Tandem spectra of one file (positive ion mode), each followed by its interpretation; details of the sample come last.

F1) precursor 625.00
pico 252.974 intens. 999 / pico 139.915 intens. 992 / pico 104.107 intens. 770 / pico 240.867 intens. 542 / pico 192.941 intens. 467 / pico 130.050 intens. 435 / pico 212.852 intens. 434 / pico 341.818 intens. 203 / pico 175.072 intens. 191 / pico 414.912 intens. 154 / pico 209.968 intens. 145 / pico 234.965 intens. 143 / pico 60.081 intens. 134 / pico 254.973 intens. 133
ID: Likely inorganic or metal-containing ion. (p = 0.80). Retention 0.4 min.

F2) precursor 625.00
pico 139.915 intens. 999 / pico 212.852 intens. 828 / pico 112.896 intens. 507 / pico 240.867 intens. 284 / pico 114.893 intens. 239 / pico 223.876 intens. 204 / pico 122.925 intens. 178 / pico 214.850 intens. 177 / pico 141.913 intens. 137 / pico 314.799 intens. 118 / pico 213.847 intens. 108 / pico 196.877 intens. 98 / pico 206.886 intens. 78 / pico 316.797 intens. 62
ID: Likely inorganic or metal-containing ion. (p = 0.80). Retention 0.4 min.

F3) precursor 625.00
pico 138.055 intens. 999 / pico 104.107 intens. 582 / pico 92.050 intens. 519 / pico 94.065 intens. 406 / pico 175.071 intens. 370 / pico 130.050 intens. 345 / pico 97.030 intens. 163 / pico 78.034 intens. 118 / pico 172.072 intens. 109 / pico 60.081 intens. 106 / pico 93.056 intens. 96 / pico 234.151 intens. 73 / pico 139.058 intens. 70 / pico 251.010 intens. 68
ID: Likely inorganic or metal-containing ion. A better scan would help confirm this. (p = 0.78). Retention 0.5 min.

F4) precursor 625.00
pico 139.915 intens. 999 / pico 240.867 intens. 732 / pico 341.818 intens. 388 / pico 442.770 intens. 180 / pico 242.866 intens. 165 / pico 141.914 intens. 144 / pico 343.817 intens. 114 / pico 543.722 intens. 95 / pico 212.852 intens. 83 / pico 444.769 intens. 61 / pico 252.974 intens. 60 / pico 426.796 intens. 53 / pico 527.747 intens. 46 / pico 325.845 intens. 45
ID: Likely inorganic or metal-containing ion. (p = 0.80). Retention 0.4 min.

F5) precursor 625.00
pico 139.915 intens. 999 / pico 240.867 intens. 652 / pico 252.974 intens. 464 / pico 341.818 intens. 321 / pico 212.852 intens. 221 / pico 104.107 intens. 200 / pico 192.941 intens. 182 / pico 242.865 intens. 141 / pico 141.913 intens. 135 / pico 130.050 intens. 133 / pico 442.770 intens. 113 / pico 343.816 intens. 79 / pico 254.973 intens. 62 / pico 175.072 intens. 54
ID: Likely inorganic or metal-containing ion. (p = 0.80). Retention 0.4 min.

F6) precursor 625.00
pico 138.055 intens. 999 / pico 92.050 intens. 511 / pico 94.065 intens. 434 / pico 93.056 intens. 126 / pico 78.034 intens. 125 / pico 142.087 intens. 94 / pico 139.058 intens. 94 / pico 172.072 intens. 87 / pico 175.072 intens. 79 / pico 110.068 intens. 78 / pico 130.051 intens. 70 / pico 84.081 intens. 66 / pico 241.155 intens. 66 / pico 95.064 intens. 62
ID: Likely inorganic or metal-containing ion. A better scan would help confirm this. (p = 0.78). Retention 0.5 min.

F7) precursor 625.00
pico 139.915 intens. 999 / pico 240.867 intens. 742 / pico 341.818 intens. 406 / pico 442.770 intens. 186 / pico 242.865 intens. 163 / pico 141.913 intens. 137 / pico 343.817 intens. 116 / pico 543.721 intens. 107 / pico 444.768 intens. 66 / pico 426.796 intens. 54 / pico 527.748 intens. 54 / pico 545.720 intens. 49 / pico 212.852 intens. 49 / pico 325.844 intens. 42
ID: Likely inorganic or metal-containing ion. (p = 0.80). Retention 0.4 min.

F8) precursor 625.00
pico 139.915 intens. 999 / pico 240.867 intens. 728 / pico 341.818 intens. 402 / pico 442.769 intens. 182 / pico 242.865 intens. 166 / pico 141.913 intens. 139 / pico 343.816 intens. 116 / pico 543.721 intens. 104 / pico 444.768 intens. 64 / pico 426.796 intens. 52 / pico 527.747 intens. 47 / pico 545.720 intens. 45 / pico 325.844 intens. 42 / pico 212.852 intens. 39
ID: Likely inorganic or metal-containing ion. (p = 0.80). Retention 0.4 min.

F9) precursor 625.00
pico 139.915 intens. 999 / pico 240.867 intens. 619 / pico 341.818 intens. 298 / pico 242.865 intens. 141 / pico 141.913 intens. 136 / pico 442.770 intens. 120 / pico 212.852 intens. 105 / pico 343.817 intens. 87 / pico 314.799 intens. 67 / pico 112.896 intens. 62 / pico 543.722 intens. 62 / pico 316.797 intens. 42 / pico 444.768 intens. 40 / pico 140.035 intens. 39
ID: Likely inorganic or metal-containing ion. (p = 0.80). Retention 0.4 min.

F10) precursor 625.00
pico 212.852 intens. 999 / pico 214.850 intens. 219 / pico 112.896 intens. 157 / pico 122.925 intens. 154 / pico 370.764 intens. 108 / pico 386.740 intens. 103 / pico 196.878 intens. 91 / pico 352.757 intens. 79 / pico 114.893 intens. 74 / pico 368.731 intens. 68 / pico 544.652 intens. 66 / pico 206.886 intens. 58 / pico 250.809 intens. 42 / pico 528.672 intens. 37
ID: Likely inorganic or metal-containing ion. (p = 0.80). Retention 0.4 min.

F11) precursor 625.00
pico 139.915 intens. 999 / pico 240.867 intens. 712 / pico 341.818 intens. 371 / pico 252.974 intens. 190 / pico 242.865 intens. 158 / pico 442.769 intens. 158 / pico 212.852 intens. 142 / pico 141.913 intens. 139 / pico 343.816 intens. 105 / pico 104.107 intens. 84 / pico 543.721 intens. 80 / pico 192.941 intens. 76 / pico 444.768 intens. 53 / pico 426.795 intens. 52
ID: Likely inorganic or metal-containing ion. (p = 0.80). Retention 0.4 min.

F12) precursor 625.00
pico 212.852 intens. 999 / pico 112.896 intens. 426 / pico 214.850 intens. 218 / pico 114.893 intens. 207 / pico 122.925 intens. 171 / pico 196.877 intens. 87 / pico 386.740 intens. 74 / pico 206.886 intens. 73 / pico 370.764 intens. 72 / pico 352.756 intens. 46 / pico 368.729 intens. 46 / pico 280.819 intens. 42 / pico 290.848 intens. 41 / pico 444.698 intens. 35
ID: Likely inorganic or metal-containing ion. (p = 0.80). Retention 0.4 min.

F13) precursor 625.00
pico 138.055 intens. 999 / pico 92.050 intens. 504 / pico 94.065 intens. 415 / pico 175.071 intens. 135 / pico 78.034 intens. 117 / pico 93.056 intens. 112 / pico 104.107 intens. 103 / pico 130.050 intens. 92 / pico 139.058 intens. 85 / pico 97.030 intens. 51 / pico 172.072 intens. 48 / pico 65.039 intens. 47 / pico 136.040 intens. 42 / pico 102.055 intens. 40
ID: Likely inorganic or metal-containing ion. A better scan would help confirm this. (p = 0.78). Retention 0.5 min.

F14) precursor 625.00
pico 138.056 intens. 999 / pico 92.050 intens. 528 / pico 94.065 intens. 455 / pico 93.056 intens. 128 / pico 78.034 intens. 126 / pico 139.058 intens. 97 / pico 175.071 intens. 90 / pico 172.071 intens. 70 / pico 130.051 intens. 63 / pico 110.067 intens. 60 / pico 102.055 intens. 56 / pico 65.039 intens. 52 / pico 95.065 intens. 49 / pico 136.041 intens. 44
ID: Likely inorganic or metal-containing ion. A better scan would help confirm this. (p = 0.78). Retention 0.5 min.

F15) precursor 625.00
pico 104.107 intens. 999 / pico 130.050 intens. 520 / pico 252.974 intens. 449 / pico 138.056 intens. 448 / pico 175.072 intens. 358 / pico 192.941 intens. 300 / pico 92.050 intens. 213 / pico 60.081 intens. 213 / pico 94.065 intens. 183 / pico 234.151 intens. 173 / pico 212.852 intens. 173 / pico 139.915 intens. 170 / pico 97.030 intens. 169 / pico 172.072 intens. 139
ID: Likely inorganic or metal-containing ion. A better scan would help confirm this. (p = 0.78). Retention 0.5 min.

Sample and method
Source given for the study: cover crops
Sample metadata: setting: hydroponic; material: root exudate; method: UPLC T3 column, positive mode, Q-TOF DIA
Study: CoverCrop RootExudates LCMS/MS DIA
